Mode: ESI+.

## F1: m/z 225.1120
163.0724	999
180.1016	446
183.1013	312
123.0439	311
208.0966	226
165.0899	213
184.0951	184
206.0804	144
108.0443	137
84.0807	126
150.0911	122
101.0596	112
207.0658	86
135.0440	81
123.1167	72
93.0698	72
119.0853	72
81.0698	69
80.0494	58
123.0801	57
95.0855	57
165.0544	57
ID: Precursor loses C2H2O to 183.1013, C2H4O2 to 165.0899. Fragments with one fitting formula: 150.0911 C9H12NO+, 123.1167 C9H15+, 123.0801 C8H11O+, 123.0439 C7H7O2+, 119.0853 C9H11+, 101.0596 C5H9O2+, 95.0855 C7H11+, 93.0698 C7H9+, 84.0807 C5H10N+, 81.0698 C6H9+, 80.0494 C5H6N+. No confident formula. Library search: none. Retention time: 162 s.

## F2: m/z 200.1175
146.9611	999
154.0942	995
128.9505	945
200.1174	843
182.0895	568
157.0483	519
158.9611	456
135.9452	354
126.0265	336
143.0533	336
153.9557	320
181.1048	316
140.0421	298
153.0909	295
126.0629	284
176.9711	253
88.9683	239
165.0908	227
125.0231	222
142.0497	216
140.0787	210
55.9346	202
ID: No confident formula. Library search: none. Retention time: 162 s.

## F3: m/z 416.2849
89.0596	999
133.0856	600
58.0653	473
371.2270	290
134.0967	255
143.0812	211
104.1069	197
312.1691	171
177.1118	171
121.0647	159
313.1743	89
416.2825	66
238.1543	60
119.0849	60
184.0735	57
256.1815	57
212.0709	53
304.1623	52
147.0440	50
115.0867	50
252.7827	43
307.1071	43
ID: Ion formula probably C18H42NO9+. Estimated probability 0.56. Retention time: 163 s.
Fragment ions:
- m/z 89.0596 C4H9O2+
- m/z 119.0849 C9H11+
- m/z 121.0647 C8H9O+
- m/z 133.0856 C6H13O3+
- m/z 147.0440 C9H7O2+
- m/z 177.1118 C8H17O4+
- m/z 371.2270 C16H35O9+ (C2H7N lost)
- m/z 416.2825 precursor

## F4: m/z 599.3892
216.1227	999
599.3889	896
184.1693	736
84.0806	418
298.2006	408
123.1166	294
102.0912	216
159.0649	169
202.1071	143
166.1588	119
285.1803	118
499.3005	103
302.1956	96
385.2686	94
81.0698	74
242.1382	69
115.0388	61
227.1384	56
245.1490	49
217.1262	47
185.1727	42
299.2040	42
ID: Ion formula probably C31H55N2O9+. Estimated probability 0.67. Retention time: 170 s.
Fragment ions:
- m/z 81.0698 C6H9+
- m/z 84.0806 C5H10N+
- m/z 102.0912 C5H12NO+
- m/z 115.0388 C5H7O3+
- m/z 123.1166 C9H15+
- m/z 159.0649 C7H11O4+
- m/z 166.1588 C11H20N+
- m/z 184.1693 C11H22NO+
- m/z 202.1071 C9H16NO4+
- m/z 216.1227 C10H18NO4+
- m/z 227.1384 C11H19N2O3+
- m/z 242.1382 C12H20NO4+
- m/z 245.1490 C11H21N2O4+
- m/z 285.1803 C14H25N2O4+
- m/z 298.2006 C16H28NO4+
- m/z 302.1956 C15H28NO5+
- m/z 385.2686 C20H37N2O5+
- m/z 499.3005 C25H43N2O8+
- m/z 599.3889 precursor

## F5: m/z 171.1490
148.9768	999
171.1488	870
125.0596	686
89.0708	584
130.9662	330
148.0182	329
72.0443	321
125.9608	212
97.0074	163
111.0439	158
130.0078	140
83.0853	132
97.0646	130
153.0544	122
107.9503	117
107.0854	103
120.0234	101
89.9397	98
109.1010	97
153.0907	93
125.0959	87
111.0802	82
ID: Ion formula C9H19N2O+; adduct and structure open. This scan alone may not settle the call. Much of the strong signal is not assigned to this ion. Retention time: 157 s.

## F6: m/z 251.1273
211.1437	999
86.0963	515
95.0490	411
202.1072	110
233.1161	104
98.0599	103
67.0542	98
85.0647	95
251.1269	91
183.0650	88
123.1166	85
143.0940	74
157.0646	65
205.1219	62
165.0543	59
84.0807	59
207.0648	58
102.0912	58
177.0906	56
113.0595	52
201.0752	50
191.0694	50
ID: Precursor loses H2O to 233.1161. Fragments with one fitting formula: 123.1166 C9H15+, 113.0595 C6H9O2+, 102.0912 C5H12NO+, 98.0599 C5H8NO+, 95.0490 C6H7O+, 86.0963 C5H12N+, 85.0647 C5H9O+, 84.0807 C5H10N+, 67.0542 C5H7+. Possible markers: 86.0963 (leucine or isoleucine immonium). No confident formula. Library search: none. Retention time: 167 s.

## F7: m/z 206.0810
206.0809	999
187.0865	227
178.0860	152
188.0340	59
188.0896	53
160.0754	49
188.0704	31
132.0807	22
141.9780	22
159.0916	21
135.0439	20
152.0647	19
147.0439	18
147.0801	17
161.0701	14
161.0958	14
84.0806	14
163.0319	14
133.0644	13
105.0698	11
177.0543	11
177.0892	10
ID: Ion formula probably C11H12NO3+. Retention time: 160 s.

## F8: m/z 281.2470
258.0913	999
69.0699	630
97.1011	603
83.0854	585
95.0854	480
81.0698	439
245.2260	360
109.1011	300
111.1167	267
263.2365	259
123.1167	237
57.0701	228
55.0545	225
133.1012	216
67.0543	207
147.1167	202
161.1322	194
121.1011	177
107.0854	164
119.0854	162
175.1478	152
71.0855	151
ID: Ion formula C18H33O2+; adduct and structure open. Likely class: Fatty Acyls. Estimated probability 1.00. Retention time: 155 s.
Fragment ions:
- m/z 55.0545 C4H7+
- m/z 57.0701 C4H9+
- m/z 67.0543 C5H7+
- m/z 69.0699 C5H9+
- m/z 71.0855 C5H11+
- m/z 81.0698 C6H9+
- m/z 83.0854 C6H11+
- m/z 95.0854 C7H11+
- m/z 97.1011 C7H13+
- m/z 107.0854 C8H11+
- m/z 109.1011 C8H13+
- m/z 111.1167 C8H15+
- m/z 119.0854 C9H11+
- m/z 121.1011 C9H13+
- m/z 123.1167 C9H15+
- m/z 133.1012 C10H13+
- m/z 147.1167 C11H15+
- m/z 245.2260 C18H29+ (2 H2O lost)
- m/z 263.2365 C18H31O+ (H2O lost)

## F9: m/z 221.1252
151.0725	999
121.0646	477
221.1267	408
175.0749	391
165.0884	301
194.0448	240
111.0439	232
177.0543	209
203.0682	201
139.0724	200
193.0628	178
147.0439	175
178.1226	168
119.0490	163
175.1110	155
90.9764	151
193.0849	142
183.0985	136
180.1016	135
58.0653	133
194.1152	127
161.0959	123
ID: Precursor loses HCN to 194.1152. Fragments with one fitting formula: 111.0439 C6H7O2+, 58.0653 C3H8N+. No confident formula. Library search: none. Retention time: 174 s.

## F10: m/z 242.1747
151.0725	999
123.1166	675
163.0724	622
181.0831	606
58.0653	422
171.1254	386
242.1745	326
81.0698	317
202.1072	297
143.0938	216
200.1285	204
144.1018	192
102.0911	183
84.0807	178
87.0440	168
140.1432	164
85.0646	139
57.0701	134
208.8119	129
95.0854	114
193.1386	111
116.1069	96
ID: Ion formula probably C13H24NO3+. Estimated probability 0.63. Retention time: 154 s.
Fragment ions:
- m/z 57.0701 C4H9+
- m/z 58.0653 C3H8N+
- m/z 81.0698 C6H9+
- m/z 84.0807 C5H10N+
- m/z 85.0646 C5H9O+
- m/z 87.0440 C4H7O2+
- m/z 95.0854 C7H11+
- m/z 102.0911 C5H12NO+
- m/z 116.1069 C6H14NO+
- m/z 123.1166 C9H15+
- m/z 140.1432 C9H18N+
- m/z 144.1018 C7H14NO2+ (C6H10O lost)
- m/z 200.1285 C10H18NO3+ (C3H6 lost)
- m/z 242.1745 precursor

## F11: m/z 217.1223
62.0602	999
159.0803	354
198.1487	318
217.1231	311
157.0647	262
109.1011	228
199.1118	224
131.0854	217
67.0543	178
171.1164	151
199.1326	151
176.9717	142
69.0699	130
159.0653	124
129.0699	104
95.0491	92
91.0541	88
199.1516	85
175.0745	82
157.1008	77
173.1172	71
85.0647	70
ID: Ion formula probably C14H17O2+. Estimated probability 0.79. Retention time: 171 s.
Fragment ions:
- m/z 67.0543 C5H7+
- m/z 69.0699 C5H9+
- m/z 85.0647 C5H9O+
- m/z 91.0541 C7H7+
- m/z 95.0491 C6H7O+
- m/z 109.1011 C8H13+
- m/z 129.0699 C10H9+ (C4H8O2 lost)
- m/z 131.0854 C10H11+ (C4H6O2 lost)
- m/z 157.0647 C11H9O+ (C3H8O lost)
- m/z 157.1008 C12H13+ (C2H4O2 lost)
- m/z 159.0803 C11H11O+ (C3H6O lost)
- m/z 171.1164 C13H15+ (CH2O2 lost)
- m/z 175.0745 C11H11O2+ (C3H6 lost)
- m/z 199.1118 C14H15O+ (H2O lost)
- m/z 217.1231 precursor

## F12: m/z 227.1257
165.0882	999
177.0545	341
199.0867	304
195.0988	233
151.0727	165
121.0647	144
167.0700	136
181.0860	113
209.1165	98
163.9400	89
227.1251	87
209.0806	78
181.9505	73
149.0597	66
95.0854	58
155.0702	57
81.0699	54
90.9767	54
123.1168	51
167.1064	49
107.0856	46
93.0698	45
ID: Precursor loses CH4O to 195.0988. Fragments with one fitting formula: 155.0702 C8H11O3+, 121.0647 C8H9O+, 95.0854 C7H11+. No confident formula. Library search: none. Retention time: 160 s.

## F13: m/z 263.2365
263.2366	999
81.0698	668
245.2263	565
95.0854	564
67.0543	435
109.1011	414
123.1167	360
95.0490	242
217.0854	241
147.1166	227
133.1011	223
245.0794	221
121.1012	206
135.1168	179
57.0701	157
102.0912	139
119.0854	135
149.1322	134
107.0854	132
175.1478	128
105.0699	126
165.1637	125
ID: Ion formula C18H31O+; adduct and structure open. Likely class: Fatty Acyls. Estimated probability 1.00. Retention time: 159 s.
Fragment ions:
- m/z 57.0701 C4H9+
- m/z 67.0543 C5H7+
- m/z 81.0698 C6H9+
- m/z 95.0490 C6H7O+
- m/z 95.0854 C7H11+
- m/z 105.0699 C8H9+
- m/z 107.0854 C8H11+
- m/z 109.1011 C8H13+
- m/z 119.0854 C9H11+
- m/z 121.1012 C9H13+
- m/z 123.1167 C9H15+
- m/z 133.1011 C10H13+
- m/z 135.1168 C10H15+
- m/z 147.1166 C11H15+
- m/z 149.1322 C11H17+
- m/z 165.1637 C12H21+ (C6H10O lost)
- m/z 175.1478 C13H19+ (C5H12O lost)
- m/z 245.2263 C18H29+ (H2O lost)
- m/z 263.2366 precursor

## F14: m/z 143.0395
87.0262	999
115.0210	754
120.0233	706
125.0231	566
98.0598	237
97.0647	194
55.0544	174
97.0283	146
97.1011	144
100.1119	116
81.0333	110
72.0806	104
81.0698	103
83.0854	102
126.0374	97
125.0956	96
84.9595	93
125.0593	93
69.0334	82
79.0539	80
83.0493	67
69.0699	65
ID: Fragments with one fitting formula: 98.0598 C5H8NO+, 97.0647 C6H9O+, 83.0493 C5H7O+, 81.0698 C6H9+, 81.0333 C5H5O+, 79.0539 C6H7+, 69.0699 C5H9+, 69.0334 C4H5O+. No confident formula. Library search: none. Retention time: 164 s.

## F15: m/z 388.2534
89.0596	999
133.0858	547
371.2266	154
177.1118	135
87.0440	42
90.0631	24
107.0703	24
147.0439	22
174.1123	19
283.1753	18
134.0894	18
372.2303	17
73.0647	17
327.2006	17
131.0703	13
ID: Likely Octaethylene glycol, OCCOCCOCCOCCOCCOCCOCCOCCO (C16H34O9, [M+NH4]+). Likely class: Organooxygen compounds. Estimated probability 0.90. Retention time: 162 s.
Candidates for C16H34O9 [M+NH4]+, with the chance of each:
- Octaethylene glycol, OCCOCCOCCOCCOCCOCCOCCOCCO: 0.90
- other: 0.10
Fragment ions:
- m/z 87.0440 C4H7O2+
- m/z 89.0596 C4H9O2+ (*CCOCCO)
- m/z 133.0858 C6H13O3+ (*CCOCCOCCO)
- m/z 177.1118 C8H17O4+ (*CCOCCOCCOCCO)
- m/z 371.2266 C16H35O9+ (NH3 lost)

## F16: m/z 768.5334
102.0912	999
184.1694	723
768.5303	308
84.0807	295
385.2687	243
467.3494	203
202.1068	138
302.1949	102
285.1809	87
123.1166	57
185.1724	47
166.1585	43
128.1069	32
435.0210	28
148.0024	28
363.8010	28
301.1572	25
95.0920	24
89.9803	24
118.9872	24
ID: Fragments with one fitting formula: 123.1166 C9H15+, 102.0912 C5H12NO+, 84.0807 C5H10N+. Possible markers: 84.0807 (lysine or pipecolate immonium). No confident formula. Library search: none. Retention time: 158 s.

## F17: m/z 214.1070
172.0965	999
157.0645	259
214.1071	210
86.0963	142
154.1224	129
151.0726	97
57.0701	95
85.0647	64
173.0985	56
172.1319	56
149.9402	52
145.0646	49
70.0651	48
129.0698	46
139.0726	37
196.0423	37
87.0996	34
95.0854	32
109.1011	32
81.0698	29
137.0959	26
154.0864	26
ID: C10H16NO4+; most likely C10H15NO4 as [M+H]+. No structure assigned. Estimated probability 0.82. Retention time: 168 s.
Fragment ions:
- m/z 57.0701 C4H9+
- m/z 70.0651 C4H8N+
- m/z 85.0647 C5H9O+
- m/z 86.0963 C5H12N+
- m/z 172.0965 C8H14NO3+ (C2H2O lost)
- m/z 214.1071 precursor

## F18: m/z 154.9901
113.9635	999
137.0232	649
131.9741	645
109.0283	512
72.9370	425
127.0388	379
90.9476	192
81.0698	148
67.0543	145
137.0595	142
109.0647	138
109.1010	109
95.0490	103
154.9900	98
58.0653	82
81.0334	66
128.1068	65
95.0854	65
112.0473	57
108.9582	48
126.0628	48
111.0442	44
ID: Probably not a sample metabolite as such: iron adduct ion, FeC4H7N2O+. Estimated probability 0.93. Retention time: 159 s.

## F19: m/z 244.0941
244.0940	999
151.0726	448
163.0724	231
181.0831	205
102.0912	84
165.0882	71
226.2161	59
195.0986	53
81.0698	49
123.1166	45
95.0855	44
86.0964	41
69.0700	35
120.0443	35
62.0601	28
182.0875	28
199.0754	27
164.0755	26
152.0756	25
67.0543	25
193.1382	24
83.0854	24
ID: C12H15NNaO3+; most likely C12H15NO3 as [M+Na]+. No structure assigned. Estimated probability 0.84. Retention time: 158 s.
Fragment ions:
- m/z 62.0601 C2H8NO+
- m/z 67.0543 C5H7+
- m/z 69.0700 C5H9+
- m/z 81.0698 C6H9+
- m/z 83.0854 C6H11+
- m/z 86.0964 C5H12N+
- m/z 95.0855 C7H11+
- m/z 102.0912 C5H12NO+
- m/z 120.0443 C7H6NO+
- m/z 123.1166 C9H15+
- m/z 151.0726 C7H12NaO2+ (C5H3NO lost)
- m/z 163.0724 C8H12NaO2+ (C4H3NO lost)
- m/z 244.0940 precursor

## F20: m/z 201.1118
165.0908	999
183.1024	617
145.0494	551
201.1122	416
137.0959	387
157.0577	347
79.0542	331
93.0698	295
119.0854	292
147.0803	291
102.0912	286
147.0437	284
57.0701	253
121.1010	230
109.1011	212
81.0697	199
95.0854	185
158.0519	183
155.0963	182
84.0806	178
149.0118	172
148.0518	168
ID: Precursor loses H2O to 183.1024, 2 H2O to 165.0908, C4H8 to 145.0494, CH2O2 + H2O to 137.0959. Fragments with one fitting formula: 145.0494 C6H9O4+, 137.0959 C9H13O+, 121.1010 C9H13+, 109.1011 C8H13+, 95.0854 C7H11+, 93.0698 C7H9+, 84.0806 C5H10N+, 81.0697 C6H9+, 79.0542 C6H7+, 57.0701 C4H9+. Possible markers: 84.0806 (lysine or pipecolate immonium). No confident formula. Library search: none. Retention time: 168 s.

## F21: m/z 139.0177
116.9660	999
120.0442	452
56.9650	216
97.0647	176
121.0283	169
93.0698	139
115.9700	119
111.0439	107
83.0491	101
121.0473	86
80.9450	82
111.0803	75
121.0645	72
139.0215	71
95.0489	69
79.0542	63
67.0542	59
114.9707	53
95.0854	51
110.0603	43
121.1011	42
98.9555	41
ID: No confident formula. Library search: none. Retention time: 155 s.

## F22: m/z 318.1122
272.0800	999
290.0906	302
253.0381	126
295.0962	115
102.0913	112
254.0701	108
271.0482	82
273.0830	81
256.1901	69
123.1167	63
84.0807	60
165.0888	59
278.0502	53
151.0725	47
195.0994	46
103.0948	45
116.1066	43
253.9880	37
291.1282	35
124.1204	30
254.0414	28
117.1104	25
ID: Fragments with one fitting formula: 123.1167 C9H15+, 102.0913 C5H12NO+, 84.0807 C5H10N+. No confident formula. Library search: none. Retention time: 160 s.

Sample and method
MS platform: Q Exactive
Method: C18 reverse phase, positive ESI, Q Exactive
Time: 3 weeks
Run type: medium control
Material: fungal culture extract
Extract: ethyl acetate
Dataset: Chemical and Genetic Fungal Diversity
Repository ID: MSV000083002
